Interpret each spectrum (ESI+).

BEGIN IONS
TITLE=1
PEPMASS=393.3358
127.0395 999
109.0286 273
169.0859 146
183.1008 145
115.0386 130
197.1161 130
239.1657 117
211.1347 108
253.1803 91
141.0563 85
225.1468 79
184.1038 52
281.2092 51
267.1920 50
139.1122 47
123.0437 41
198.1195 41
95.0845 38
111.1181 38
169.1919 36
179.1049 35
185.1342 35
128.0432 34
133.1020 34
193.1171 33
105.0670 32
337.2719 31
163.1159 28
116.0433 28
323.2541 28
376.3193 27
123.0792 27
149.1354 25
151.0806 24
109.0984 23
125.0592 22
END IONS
Tentative composition C25H45O3+. A better scan would help confirm this. (p = 0.81). RT = 8.8 min.
Candidates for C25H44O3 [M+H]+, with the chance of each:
  CCC1C(O)C2C3CCC(C(C)CCO)C3(C)CCC2C2(C)CCC(O)CC12 (9%)
  3-(8-butylpentadecan-8-yloxy)benzene-1,2-diol, CCCCCCCC(CCCC)(CCCCCCC)Oc1cccc(O)c1O (4%)
  3-(6-pentyltetradecan-6-yloxy)benzene-1,2-diol, CCCCCCCCC(CCCCC)(CCCCC)Oc1cccc(O)c1O (4%)
  3-(7-hexyltridecan-7-yloxy)benzene-1,2-diol, CCCCCCC(CCCCCC)(CCCCCC)Oc1cccc(O)c1O (3%)
  other (80%)
Annotated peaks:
  109.0286: C6H5O2+
  115.0386: C5H7O3+
  123.0437: C7H7O2+
  127.0395: C6H7O3+
  139.1122: C9H15O+
  169.0859: C9H13O3+
  183.1008: C10H15O3+
  197.1161: C11H17O3+
  253.1803: C15H25O3+

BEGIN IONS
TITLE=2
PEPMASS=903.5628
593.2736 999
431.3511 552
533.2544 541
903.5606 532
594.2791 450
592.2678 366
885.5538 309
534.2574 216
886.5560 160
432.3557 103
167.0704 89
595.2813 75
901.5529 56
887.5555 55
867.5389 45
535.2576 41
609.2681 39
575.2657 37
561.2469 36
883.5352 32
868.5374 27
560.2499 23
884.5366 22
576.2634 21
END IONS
Ion C55H75N4O7+, likely [M+H]+ of C55H74N4O7; structure open. (p = 0.80). RT = 9.2 min.
Annotated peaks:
  167.0704: C9H11O3+
  431.3511: C28H47O3+
  592.2678: C37H38NO6+
  593.2736: C35H37N4O5+
  867.5389: C55H71N4O5+
  885.5538: C55H73N4O6+
  886.5560: C55H74N4O6+•
  903.5606: precursor

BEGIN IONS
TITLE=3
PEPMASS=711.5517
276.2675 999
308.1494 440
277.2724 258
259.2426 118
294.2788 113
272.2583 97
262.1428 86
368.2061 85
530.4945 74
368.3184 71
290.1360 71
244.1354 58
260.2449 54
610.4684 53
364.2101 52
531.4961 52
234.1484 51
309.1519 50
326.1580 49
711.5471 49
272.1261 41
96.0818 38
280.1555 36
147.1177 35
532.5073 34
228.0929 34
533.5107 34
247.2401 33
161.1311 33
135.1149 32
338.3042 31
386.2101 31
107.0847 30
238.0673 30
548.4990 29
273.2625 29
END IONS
Ranked ion formulas (unconfirmed): C40H75N2O8+ 0.29. RT = 8.8 min

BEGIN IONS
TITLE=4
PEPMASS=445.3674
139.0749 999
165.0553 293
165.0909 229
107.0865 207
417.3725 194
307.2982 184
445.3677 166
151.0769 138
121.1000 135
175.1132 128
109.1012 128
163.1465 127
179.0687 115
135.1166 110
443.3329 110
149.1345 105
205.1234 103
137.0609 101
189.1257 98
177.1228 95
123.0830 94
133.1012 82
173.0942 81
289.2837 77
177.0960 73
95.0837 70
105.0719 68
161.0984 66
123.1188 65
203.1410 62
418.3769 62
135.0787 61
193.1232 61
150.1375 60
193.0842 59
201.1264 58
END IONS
Tentative composition C29H49O3+. A better scan would help confirm this. (p = 0.81). RT = 9.0 min.
Candidates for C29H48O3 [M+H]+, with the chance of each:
  Messagenin, CC(=O)C1CCC2(CO)CCC3(C)C(CCC4C5(C)CCC(O)C(C)(C)C5CCC43C)C12 (10%)
  C=C(C)C1CCC2(OO)CCC3(C)C(CCC4C5(C)CCC(O)C(C)(C)C5CCC43C)C12 (3%)
  other (87%)
Annotated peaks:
  109.1012: C8H13+
  135.1166: C10H15+
  139.0749: C8H11O2+
  165.0553: C9H9O3+
  165.0909: C10H13O2+
  193.1232: C12H17O2+
  201.1264: C14H17O+
  307.2982: C21H39O+
  417.3725: C28H49O2+
  445.3677: precursor

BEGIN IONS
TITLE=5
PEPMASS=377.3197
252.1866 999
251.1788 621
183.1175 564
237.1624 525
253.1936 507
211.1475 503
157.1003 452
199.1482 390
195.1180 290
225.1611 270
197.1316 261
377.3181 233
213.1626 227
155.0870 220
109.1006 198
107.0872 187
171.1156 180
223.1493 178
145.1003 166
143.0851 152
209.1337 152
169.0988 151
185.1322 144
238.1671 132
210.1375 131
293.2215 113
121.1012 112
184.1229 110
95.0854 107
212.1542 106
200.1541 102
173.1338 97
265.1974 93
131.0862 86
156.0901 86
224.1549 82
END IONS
Tentative composition C28H41+. (p = 0.73). RT = 9.0 min.
Candidates, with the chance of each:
  CC(C)C(C)C=CC(C)C1CC=C2C3=C(CCC21C)C1(C)CCC(O)CC1=CC3 as [M+H-H2O]+ (8%)
  CC(C)C(C)C=CC(C)C1CCC2C3=CC=C4C=CCCC4(C)C3=CCC21C as [M+H]+ (7%)
  other (85%)
Annotated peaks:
  95.0854: C7H11+
  109.1006: C8H13+
  131.0862: C10H11+
  143.0851: C11H11+
  157.1003: C12H13+
  183.1175: C14H15+
  185.1322: C14H17+
  197.1316: C15H17+
  199.1482: C15H19+
  211.1475: C16H19+
  213.1626: C16H21+
  237.1624: C18H21+
  251.1788: C19H23+
  252.1866: C19H24+•
  253.1936: C19H25+
  377.3181: precursor

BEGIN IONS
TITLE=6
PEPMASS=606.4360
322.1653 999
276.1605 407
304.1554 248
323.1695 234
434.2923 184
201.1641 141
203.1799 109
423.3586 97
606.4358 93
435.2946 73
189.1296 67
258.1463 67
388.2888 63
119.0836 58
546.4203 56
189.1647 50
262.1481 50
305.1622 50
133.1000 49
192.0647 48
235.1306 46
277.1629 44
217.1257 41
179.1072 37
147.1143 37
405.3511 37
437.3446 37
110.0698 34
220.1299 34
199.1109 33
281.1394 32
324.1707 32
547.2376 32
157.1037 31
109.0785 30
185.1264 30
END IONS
Tentative composition C35H60NO7+. A better scan would help confirm this. (p = 0.81). RT = 8.7 min.
Annotated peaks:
  192.0647: C10H10NO3+
  201.1641: C15H21+
  203.1799: C15H23+
  276.1605: C16H22NO3+
  304.1554: C17H22NO4+
  322.1653: C17H24NO5+
  606.4358: precursor

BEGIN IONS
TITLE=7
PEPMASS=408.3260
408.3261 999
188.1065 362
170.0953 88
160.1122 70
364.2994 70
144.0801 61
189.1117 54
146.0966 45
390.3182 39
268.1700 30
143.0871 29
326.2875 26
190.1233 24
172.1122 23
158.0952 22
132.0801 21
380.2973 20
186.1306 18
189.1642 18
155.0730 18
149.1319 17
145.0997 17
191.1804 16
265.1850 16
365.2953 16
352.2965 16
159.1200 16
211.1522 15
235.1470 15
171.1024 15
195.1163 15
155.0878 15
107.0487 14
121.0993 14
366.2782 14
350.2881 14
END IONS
Tentative composition C28H42NO+. A better scan would help confirm this. (p = 0.69). RT = 9.1 min.
Annotated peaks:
  132.0801: C9H10N+
  144.0801: C10H10N+
  146.0966: C10H12N+
  149.1319: C11H17+
  160.1122: C11H14N+
  170.0953: C12H12N+
  172.1122: C12H14N+
  188.1065: C12H14NO+
  189.1642: C14H21+
  190.1233: C12H16NO+
  195.1163: C15H15+
  235.1470: C18H19+
  268.1700: C18H22NO+
  364.2994: C26H38N+
  408.3261: precursor

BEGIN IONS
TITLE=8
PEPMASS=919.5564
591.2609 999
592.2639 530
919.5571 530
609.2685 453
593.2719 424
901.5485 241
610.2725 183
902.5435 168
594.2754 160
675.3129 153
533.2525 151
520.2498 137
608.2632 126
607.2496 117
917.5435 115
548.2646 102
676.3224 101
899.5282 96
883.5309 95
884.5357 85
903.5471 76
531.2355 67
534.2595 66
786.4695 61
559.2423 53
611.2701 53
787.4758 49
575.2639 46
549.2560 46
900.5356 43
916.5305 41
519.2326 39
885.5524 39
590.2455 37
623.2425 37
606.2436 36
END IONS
Tentative composition C55H75N4O8+. (p = 0.58). RT = 9.0 min.
Annotated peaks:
  520.2498: C34H34NO4+
  531.2355: C32H35O7+
  534.2595: C30H36N3O6+
  548.2646: C32H38NO7+
  559.2423: C32H35N2O7+
  591.2609: C35H35N4O5+
  592.2639: C32H38N3O8+
  593.2719: C32H39N3O8+•
  608.2632: C37H38NO7+
  609.2685: C35H37N4O6+
  676.3224: C40H44N4O6+•
  901.5485: C55H73N4O7+
  919.5571: precursor

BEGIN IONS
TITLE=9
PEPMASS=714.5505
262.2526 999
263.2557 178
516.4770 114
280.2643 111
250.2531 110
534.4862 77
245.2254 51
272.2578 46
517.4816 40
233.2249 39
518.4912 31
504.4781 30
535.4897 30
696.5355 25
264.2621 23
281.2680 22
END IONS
Tentatively the lipid HexCer 34:2;O3 (C40H75NO9, [M+H]+). (p = 0.53). RT = 8.6 min.
Annotated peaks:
  245.2254: C18H29+
  250.2531: C17H32N+
  262.2526: C18H32N+
  272.2578: C16H34NO2+
  280.2643: C18H34NO+
  516.4770: C34H62NO2+
  534.4862: C34H64NO3+

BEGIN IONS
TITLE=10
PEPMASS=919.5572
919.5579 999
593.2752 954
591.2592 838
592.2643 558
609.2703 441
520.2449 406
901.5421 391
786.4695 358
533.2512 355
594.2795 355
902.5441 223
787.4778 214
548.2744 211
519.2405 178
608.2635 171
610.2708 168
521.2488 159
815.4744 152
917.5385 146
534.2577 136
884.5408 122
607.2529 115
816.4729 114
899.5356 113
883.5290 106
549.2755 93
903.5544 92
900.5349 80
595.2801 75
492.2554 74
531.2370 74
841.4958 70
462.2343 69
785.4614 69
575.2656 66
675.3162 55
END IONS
Ion C55H75N4O8+, likely [M+H]+ of C55H74N4O8; structure open. (p = 0.76). RT = 9.1 min.
Annotated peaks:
  519.2405: C32H31N4O3+
  520.2449: C29H34N3O6+
  533.2512: C32H37O7+
  534.2577: C30H36N3O6+
  548.2744: C31H38N3O6+
  591.2592: C35H35N4O5+
  592.2643: C32H38N3O8+
  593.2752: C35H37N4O5+
  607.2529: C35H35N4O6+
  608.2635: C37H38NO7+
  609.2703: C35H37N4O6+
  675.3162: C40H43N4O6+
  785.4614: C49H61N4O5+
  787.4778: C49H63N4O5+
  815.4744: C50H63N4O6+
  816.4729: C54H62N3O4+
  884.5408: C55H72N4O6+•
  901.5421: C55H73N4O7+
  919.5579: precursor

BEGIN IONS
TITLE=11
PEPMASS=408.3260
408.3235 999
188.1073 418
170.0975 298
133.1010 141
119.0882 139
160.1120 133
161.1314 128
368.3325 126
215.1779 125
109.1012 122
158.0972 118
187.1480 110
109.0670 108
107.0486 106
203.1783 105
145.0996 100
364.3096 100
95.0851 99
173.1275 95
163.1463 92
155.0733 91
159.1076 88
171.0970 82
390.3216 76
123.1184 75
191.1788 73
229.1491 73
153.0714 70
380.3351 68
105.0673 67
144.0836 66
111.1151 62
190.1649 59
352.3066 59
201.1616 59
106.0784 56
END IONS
Tentative composition C28H42NO+. A better scan would help confirm this. RT = 9.1 min

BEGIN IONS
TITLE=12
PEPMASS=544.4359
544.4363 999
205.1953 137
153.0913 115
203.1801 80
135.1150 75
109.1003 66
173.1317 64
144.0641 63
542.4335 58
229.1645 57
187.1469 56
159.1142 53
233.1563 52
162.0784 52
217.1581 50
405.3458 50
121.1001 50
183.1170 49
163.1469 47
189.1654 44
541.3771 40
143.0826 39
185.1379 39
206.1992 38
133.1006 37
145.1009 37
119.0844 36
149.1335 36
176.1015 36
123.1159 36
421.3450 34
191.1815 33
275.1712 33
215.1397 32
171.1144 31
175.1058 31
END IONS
Tentative composition C34H58NO4+. RT = 8.7 min

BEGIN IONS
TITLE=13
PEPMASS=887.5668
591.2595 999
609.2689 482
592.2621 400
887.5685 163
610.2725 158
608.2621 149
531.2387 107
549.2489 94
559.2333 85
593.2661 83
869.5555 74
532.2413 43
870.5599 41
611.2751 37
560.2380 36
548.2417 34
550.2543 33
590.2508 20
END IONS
Tentative composition C55H75N4O6+. Another ion of the same compound would help confirm this. (p = 0.61). RT = 8.7 min.
Annotated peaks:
  531.2387: C33H31N4O3+
  549.2489: C33H33N4O4+
  559.2333: C34H31N4O4+
  591.2595: C35H35N4O5+
  608.2621: C35H36N4O6+•
  609.2689: C35H37N4O6+
  869.5555: C55H73N4O5+
  887.5685: precursor

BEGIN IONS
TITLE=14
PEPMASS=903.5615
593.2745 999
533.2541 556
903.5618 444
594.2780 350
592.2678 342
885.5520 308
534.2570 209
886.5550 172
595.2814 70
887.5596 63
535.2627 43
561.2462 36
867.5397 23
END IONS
Tentative composition C55H75N4O7+. (p = 0.63). RT = 9.2 min.
Annotated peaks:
  592.2678: C37H38NO6+
  593.2745: C35H37N4O5+
  885.5520: C55H73N4O6+
  886.5550: C55H74N4O6+•
  903.5618: precursor

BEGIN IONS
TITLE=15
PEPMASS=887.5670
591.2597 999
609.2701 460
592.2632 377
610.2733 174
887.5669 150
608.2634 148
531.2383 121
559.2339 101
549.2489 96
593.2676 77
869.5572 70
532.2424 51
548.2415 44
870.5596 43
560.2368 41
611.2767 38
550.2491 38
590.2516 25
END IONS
Tentative composition C55H75N4O6+. Another ion of the same compound would help confirm this. (p = 0.55). RT = 8.7 min.
Annotated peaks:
  531.2383: C33H31N4O3+
  548.2415: C35H34NO5+
  549.2489: C33H33N4O4+
  559.2339: C34H31N4O4+
  591.2597: C35H35N4O5+
  608.2634: C35H36N4O6+•
  609.2701: C35H37N4O6+
  869.5572: C55H73N4O5+
  887.5669: precursor

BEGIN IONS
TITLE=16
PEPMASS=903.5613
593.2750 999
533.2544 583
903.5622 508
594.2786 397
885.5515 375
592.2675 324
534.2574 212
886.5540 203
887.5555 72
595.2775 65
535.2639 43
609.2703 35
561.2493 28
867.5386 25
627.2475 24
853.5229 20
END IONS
Tentative composition C55H75N4O7+. (p = 0.63). RT = 9.1 min.
Annotated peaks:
  592.2675: C37H38NO6+
  593.2750: C35H37N4O5+
  595.2775: C36H39N2O6+
  885.5515: C55H73N4O6+
  903.5622: precursor

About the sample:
Source: Atta texana
Acquired on: maXis
Study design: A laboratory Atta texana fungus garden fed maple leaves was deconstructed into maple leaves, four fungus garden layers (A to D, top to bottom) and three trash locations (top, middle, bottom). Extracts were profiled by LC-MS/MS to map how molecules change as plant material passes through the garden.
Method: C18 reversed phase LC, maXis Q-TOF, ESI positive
Setting: fungus garden layer A
Material: fungus garden
Extract: dichloromethane-methanol (2:1)
Study: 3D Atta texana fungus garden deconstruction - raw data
Tags: Atta texana, Fungus-growing Atta texana
Repository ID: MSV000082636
